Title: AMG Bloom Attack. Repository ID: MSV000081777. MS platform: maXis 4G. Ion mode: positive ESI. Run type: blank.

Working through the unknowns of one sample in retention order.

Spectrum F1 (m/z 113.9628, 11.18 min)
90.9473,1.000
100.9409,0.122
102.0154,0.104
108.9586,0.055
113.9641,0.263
Reads as iron adduct ion (FeC2H4NO+). A better scan would help confirm this. Estimated probability 0.93.

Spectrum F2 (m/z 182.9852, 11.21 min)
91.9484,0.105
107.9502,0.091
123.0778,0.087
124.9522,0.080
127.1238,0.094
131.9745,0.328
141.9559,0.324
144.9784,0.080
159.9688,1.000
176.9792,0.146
Reads as inorganic or metal-containing ion. A better scan would help confirm this. Estimated probability 0.78.

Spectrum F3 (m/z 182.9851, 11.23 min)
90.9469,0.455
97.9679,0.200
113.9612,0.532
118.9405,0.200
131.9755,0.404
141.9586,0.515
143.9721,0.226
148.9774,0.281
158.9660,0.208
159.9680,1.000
Reads as inorganic or metal-containing ion. Estimated probability 0.80.

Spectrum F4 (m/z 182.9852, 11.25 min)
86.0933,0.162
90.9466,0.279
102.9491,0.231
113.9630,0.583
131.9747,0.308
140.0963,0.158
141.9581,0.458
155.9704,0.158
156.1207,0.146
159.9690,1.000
Reads as inorganic or metal-containing ion. A better scan would help confirm this. Estimated probability 0.78.

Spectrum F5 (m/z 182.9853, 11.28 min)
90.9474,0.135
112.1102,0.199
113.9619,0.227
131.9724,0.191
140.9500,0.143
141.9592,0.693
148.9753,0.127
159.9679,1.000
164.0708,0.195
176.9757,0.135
Reads as inorganic or metal-containing ion. A better scan would help confirm this. Estimated probability 0.78.

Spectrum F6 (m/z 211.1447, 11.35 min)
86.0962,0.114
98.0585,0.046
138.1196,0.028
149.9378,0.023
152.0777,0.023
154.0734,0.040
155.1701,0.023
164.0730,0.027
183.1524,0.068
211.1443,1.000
Best ion formula, uncertain: C11H19N2O2+.

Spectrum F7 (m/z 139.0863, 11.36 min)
88.9524,0.085
95.0613,0.102 "C5H7N2+ loss of C2H4O"
102.9480,0.065
104.9404,0.082
109.0458,0.075
109.0772,0.133 "C6H9N2+ loss of CH2O"
116.9703,0.078
121.0748,0.297 "C7H9N2+ loss of H2O"
129.9513,0.072
139.0850,1.000 "precursor"
C7H11N2O+; most likely C7H10N2O as [M+H]+. No structure assigned. Estimated probability 0.86.
Ranked candidates for C7H10N2O [M+H]+: 20% 3-(5-methyl-1H-imidazol-4-yl)prop-2-en-1-ol, Cc1[nH]cnc1C=CCO; 14% 4-(1H-imidazol-2-yl)butanal, O=CCCCc1ncc[nH]1; 7% [1-(1H-imidazol-5-yl)cyclopropyl]methanol, OCC1(c2cnc[nH]2)CC1; 59% other

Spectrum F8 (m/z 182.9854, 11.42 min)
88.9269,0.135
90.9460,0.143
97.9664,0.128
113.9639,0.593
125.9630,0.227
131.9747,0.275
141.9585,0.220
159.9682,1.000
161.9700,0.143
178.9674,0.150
Reads as inorganic or metal-containing ion. A better scan would help confirm this. Estimated probability 0.78.

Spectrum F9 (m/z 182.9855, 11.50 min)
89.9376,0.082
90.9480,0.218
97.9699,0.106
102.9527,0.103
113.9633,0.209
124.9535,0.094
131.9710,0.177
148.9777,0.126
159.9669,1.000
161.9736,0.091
Reads as inorganic or metal-containing ion. A better scan would help confirm this. Estimated probability 0.78.

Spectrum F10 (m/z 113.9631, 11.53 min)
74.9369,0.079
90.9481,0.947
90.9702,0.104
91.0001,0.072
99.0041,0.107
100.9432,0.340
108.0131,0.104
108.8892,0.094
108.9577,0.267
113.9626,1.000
Reads as inorganic or metal-containing ion. Estimated probability 0.80.

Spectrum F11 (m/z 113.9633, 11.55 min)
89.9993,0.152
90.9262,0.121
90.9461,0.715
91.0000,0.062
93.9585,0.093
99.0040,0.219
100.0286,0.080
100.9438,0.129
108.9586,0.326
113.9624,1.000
Reads as iron adduct ion (FeC2H4NO+). Estimated probability 0.96.

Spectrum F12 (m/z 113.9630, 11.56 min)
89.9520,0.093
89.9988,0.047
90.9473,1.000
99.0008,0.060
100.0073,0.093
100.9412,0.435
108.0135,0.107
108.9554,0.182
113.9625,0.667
Reads as iron adduct ion (FeC2H4NO+). A better scan would help confirm this. Estimated probability 0.94.

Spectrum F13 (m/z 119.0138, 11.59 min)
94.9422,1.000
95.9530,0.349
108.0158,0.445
Reads as inorganic or metal-containing ion. A better scan would help confirm this. Estimated probability 0.78.

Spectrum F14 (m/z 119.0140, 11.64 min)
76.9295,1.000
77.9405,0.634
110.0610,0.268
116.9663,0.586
Reads as inorganic or metal-containing ion. A better scan would help confirm this. Estimated probability 0.78.

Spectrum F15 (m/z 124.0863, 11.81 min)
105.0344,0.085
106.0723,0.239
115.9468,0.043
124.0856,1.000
Composition C6H10N3+; not identified further. A better scan would help confirm this.

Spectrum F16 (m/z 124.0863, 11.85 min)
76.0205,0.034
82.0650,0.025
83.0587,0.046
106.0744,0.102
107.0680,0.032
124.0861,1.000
Best ion formula, uncertain: C6H10N3+.

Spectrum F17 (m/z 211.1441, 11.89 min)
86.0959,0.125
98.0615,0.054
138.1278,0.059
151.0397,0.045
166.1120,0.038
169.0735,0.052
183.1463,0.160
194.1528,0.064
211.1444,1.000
C11H19N2O2+; most likely C11H18N2O2 as [M+H]+. No structure assigned.

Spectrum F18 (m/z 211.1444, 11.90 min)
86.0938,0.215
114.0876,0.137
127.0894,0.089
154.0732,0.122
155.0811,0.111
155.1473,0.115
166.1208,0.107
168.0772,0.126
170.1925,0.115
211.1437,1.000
Best ion formula, uncertain: C11H19N2O2+.

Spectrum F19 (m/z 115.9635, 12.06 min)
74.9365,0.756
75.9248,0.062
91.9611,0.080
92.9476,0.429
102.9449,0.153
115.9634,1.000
Reads as inorganic or metal-containing ion. A better scan would help confirm this. Estimated probability 0.78.

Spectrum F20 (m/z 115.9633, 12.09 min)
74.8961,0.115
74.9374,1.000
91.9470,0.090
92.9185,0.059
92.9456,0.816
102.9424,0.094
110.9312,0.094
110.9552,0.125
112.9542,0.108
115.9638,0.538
Reads as inorganic or metal-containing ion. Estimated probability 0.80.

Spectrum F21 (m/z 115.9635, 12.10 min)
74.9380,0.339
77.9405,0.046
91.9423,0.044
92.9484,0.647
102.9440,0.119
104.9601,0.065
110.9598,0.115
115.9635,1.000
Reads as inorganic or metal-containing ion. Estimated probability 0.80.

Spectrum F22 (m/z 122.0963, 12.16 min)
89.0009,0.079
89.9499,0.029
98.0071,0.067
103.0489,0.124
105.0700,1.000 "C8H9+ loss of NH3"
105.0978,0.043
106.0702,0.050
116.9682,0.060
117.9571,0.069
122.0944,0.219 "precursor"
Composition C8H12N+; not identified further. Likely class: Benzene and substituted derivatives. A better scan would help confirm this. Estimated probability 0.98.

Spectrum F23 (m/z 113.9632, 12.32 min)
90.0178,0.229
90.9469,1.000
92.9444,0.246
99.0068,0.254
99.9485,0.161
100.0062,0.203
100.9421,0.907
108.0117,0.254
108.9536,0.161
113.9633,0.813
Reads as inorganic or metal-containing ion. Estimated probability 0.80.

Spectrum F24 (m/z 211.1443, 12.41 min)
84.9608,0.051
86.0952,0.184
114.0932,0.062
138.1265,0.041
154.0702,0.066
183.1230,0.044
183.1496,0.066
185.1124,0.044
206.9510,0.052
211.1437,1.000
[M+H]+ of C11H18N2O2; a weak lead is Cyclo(proline-leucine), CC(C)CC1NC(=O)C2CCCN2C1=O or something close to it.

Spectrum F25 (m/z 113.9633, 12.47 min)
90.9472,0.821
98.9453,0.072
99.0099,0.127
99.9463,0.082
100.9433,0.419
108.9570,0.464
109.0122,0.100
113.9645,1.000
Reads as inorganic or metal-containing ion. Estimated probability 0.80.

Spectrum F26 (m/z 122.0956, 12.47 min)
79.0562,0.055
90.9456,0.102
95.0752,0.064
103.0320,0.043
105.0689,1.000 "C8H9+ loss of NH3"
106.0685,0.057
108.9584,0.045
113.9684,0.095
117.9539,0.055
120.0313,0.075
Composition C8H12N+; not identified further. A better scan would help confirm this. Estimated probability 0.98.

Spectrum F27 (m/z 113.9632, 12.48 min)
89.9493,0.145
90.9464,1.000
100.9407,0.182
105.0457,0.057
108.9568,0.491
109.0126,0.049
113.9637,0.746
Reads as inorganic or metal-containing ion. Estimated probability 0.80.

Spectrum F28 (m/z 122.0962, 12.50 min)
79.0526,0.080 "C6H7+ loss of C2H5N"
80.0492,0.046 "C5H6N+ loss of C3H6"
90.9481,0.076
99.9490,0.122
104.0249,0.065
105.0436,0.038
105.0703,1.000 "C8H9+ loss of NH3"
106.0744,0.090
117.9586,0.118
122.0954,0.147 "precursor"
Composition C8H12N+; not identified further. Likely class: Benzene and substituted derivatives. A better scan would help confirm this. Estimated probability 0.96.

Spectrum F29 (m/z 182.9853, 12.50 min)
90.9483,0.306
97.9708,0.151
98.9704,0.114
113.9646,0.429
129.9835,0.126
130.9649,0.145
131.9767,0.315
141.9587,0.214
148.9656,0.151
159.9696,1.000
Reads as inorganic or metal-containing ion. A better scan would help confirm this. Estimated probability 0.78.

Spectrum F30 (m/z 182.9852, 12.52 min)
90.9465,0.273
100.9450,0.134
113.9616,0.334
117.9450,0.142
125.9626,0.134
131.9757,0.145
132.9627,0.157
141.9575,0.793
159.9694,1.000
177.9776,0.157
Reads as inorganic or metal-containing ion. A better scan would help confirm this. Estimated probability 0.78.

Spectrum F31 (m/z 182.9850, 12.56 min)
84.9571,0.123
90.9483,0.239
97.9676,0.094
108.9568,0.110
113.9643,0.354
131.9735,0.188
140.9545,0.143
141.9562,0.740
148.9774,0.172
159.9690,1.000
Reads as inorganic or metal-containing ion. Estimated probability 0.80.

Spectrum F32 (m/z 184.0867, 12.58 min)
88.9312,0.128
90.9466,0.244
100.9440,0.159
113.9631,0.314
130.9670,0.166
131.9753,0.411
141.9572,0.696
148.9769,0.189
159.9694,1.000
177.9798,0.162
Reads as inorganic or metal-containing ion. Estimated probability 0.80.

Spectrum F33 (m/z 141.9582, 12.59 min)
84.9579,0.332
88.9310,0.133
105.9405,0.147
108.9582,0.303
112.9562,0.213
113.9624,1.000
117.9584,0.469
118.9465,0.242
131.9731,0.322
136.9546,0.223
Reads as inorganic or metal-containing ion. A better scan would help confirm this. Estimated probability 0.78.

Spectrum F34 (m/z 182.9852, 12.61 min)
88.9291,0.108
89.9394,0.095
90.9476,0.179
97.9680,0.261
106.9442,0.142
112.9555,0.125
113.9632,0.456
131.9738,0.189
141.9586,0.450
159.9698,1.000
Reads as inorganic or metal-containing ion. Estimated probability 0.80.
